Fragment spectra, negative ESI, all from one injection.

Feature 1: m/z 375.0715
mz[123.044] = 7; mz[137.023] = 8; mz[151.039] = 100; mz[182.021] = 36; mz[195.029] = 28; mz[197.045] = 45 "C9H9O5-"; mz[244.074] = 68 "C14H12O4-•"; mz[259.097] = 21 "C15H15O4-"; mz[272.069] = 15 "C15H12O5-•"; mz[316.058] = 34 "C16H12O7-•"
Assignment: C18H15O9-; most likely C18H16O9 as [M-H]-. No structure assigned. Likely class: Benzene and substituted derivatives.
Ranked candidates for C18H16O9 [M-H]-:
  COc1cc(C(=O)O)c(O)c(Oc2c(C=O)c(O)cc(C)c2C(=O)O)c1C, p=0.16
  COc1cc(C(=O)O)c(Oc2c(C=O)c(O)cc(C)c2C(=O)O)c(O)c1C, p=0.12
  not listed, p=0.72

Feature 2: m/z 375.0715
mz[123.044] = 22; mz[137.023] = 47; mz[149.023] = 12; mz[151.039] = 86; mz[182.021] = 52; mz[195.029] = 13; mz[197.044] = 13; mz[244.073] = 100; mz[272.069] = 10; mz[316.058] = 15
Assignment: C18H15O9-; most likely C18H16O9 as [M-H]-. No structure assigned.

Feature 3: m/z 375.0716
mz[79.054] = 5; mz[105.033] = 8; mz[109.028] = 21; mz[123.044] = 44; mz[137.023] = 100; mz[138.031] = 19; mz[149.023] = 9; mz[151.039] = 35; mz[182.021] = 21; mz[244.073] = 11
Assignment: Composition C18H15O9-; not identified further. A better scan would help confirm this.

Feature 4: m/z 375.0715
mz[123.044] = 9; mz[137.023] = 7; mz[151.039] = 100; mz[182.021] = 34; mz[195.029] = 26 "C9H7O5-"; mz[197.045] = 45 "C9H9O5-"; mz[244.073] = 67 "C14H12O4-•"; mz[259.097] = 19 "C15H15O4-"; mz[272.069] = 14 "C15H12O5-•"; mz[316.058] = 33 "C16H12O7-•"
Assignment: C18H15O9-; most likely C18H16O9 as [M-H]-. No structure assigned. Likely class: Benzene and substituted derivatives.
Ranked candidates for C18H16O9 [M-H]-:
  COc1cc(C(=O)O)c(O)c(Oc2c(C=O)c(O)cc(C)c2C(=O)O)c1C, p=0.16
  COc1cc(C(=O)O)c(Oc2c(C=O)c(O)cc(C)c2C(=O)O)c(O)c1C, p=0.12
  not listed, p=0.72

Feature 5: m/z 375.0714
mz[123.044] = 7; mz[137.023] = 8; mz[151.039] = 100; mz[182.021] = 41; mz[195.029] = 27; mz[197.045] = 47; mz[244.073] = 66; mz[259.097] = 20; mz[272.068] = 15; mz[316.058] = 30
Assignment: C18H15O9-; most likely C18H16O9 as [M-H]-. No structure assigned.

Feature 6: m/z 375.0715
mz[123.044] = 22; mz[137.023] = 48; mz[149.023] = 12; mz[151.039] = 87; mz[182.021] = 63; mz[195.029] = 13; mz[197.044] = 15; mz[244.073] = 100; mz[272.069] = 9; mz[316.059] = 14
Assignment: C18H15O9-; most likely C18H16O9 as [M-H]-. No structure assigned.

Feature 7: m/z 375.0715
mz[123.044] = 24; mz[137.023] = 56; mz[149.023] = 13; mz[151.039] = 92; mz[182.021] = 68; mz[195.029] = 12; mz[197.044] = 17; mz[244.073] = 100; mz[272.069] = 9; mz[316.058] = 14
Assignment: C18H15O9-; most likely C18H16O9 as [M-H]-. No structure assigned.

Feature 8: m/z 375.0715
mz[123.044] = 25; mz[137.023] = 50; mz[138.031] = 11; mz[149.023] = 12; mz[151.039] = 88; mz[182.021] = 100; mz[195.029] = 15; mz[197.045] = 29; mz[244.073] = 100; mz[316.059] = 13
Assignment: C18H15O9-; most likely C18H16O9 as [M-H]-. No structure assigned.
